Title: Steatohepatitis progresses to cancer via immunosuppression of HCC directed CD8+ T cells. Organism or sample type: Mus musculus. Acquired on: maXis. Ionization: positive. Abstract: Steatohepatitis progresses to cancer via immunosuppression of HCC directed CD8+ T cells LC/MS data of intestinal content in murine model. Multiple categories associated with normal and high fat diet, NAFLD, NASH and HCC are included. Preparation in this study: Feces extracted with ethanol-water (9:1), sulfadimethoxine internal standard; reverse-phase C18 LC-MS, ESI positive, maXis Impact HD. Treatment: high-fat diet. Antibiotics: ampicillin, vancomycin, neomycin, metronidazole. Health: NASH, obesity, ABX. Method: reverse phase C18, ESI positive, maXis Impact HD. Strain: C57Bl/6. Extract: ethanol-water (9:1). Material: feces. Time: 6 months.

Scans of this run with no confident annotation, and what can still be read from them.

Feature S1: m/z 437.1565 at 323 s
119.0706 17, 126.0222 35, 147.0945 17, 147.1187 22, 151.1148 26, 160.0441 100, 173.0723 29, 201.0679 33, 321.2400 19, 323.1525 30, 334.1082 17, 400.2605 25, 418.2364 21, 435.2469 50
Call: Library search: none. No formula scored well. Small ions: 119.0706 C5H11O3+.

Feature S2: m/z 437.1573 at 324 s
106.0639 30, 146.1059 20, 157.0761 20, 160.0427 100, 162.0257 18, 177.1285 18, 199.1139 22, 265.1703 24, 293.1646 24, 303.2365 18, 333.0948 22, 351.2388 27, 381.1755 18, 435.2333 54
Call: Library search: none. No formula scored well. Small ions: 157.0761 C10H9N2+.

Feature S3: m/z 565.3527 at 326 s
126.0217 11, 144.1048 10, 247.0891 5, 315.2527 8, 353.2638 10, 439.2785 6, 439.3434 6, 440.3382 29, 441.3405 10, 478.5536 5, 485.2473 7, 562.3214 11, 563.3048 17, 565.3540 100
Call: Ion formula probably C27H53N2O8S+. This scan alone may not settle the call.

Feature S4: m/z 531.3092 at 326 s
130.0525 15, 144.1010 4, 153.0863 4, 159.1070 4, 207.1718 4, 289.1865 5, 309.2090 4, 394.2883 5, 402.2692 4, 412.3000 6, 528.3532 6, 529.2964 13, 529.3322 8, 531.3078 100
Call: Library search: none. No formula scored well.

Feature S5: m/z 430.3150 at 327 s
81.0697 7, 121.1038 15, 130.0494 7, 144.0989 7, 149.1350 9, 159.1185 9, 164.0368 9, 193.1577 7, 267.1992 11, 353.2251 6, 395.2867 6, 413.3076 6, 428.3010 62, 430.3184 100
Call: Ion formula probably C23H44NO6+. This scan alone may not settle the call.

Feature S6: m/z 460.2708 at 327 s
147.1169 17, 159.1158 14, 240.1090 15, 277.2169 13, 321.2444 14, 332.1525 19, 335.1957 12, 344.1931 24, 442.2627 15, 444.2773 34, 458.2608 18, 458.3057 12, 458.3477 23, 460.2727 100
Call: Ion formula probably C27H34N5O2+.

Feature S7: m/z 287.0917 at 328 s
119.0455 4, 123.0432 3 C7H7O2+, 147.0436 14 C9H7O2+, 167.0343 49 C8H7O4+, 168.0390 4, 193.0522 2, 197.9578 2, 215.0893 2, 227.1531 2, 228.2392 2, 245.0904 2, 278.3030 2, 285.2520 3, 287.0921 100 C16H15O5+ (precursor)
Call: Tentatively Sakuranetin, COc1cc(O)c2c(c1)OC(c1ccc(O)cc1)CC2=O or a related isomer (C16H14O5, [M+H]+). This scan alone may not settle the call. Estimated probability 0.51.
Candidates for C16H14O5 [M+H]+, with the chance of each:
  0.23 Sakuranetin, COc1cc(O)c2c(c1)OC(c1ccc(O)cc1)CC2=O
  0.04 Poriol, Cc1c(O)cc2c(c1O)C(=O)CC(c1ccc(O)cc1)O2
  0.03 COc1cc(O)c2c(c1)C(=O)CC(c1ccc(O)cc1)O2
  0.03 COc1cc(O)cc2c1C(=O)CC(c1ccc(O)cc1)O2
  0.67 none of these

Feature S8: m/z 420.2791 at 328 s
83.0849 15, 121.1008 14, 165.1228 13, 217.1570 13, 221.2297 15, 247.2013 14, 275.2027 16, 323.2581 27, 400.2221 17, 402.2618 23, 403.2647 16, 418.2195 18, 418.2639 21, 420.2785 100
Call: Ion formula probably C21H42NO5S+. This scan alone may not settle the call.

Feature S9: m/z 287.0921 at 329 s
119.0476 3, 120.0112 1, 123.0403 1, 147.0447 22 C9H7O2+, 148.0474 2, 157.0551 1, 167.0342 36 C8H7O4+, 168.0401 7, 169.0376 1, 212.0437 1, 232.0723 1, 237.0568 1, 262.1011 1, 287.0912 100 C16H15O5+ (precursor)
Call: Tentatively Sakuranetin, COc1cc(O)c2c(c1)OC(c1ccc(O)cc1)CC2=O or a related isomer (C16H14O5, [M+H]+). This scan alone may not settle the call. Estimated probability 0.51.
Candidates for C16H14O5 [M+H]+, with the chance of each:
  0.23 Sakuranetin, COc1cc(O)c2c(c1)OC(c1ccc(O)cc1)CC2=O
  0.04 Poriol, Cc1c(O)cc2c(c1O)C(=O)CC(c1ccc(O)cc1)O2
  0.03 COc1cc(O)c2c(c1)C(=O)CC(c1ccc(O)cc1)O2
  0.03 COc1cc(O)cc2c1C(=O)CC(c1ccc(O)cc1)O2
  0.67 none of these

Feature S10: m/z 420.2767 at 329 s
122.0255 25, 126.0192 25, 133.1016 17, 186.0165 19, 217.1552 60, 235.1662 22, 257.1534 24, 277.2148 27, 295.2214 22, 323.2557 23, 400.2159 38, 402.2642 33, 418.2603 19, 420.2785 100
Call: Ion formula probably C21H42NO5S+. This scan alone may not settle the call.

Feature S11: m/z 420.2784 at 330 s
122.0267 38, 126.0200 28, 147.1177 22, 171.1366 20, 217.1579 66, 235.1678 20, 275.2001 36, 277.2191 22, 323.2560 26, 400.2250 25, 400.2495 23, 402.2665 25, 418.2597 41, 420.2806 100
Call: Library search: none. No formula scored well.

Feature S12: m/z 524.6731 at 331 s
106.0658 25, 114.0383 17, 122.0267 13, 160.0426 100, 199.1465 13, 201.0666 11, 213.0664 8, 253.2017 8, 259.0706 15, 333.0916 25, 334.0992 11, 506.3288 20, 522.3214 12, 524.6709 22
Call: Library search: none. No formula scored well. Small ions: 106.0658 C7H8N+.

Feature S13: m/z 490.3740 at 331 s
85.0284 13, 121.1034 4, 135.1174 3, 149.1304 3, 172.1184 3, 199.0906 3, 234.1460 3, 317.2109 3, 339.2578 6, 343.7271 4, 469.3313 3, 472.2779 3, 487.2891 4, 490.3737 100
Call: Ion formula probably C26H52NO7+.

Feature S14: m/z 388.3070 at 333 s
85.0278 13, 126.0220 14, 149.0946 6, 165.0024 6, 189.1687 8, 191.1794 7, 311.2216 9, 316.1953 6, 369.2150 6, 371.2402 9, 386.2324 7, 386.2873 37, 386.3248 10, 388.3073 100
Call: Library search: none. No formula scored well.

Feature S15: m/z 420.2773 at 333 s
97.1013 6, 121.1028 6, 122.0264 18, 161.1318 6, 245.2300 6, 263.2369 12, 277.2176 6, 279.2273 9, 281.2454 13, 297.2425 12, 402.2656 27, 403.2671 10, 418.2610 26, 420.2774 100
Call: Ion C21H42NO5S+, likely [M+H]+ of C21H41NO5S; structure open.
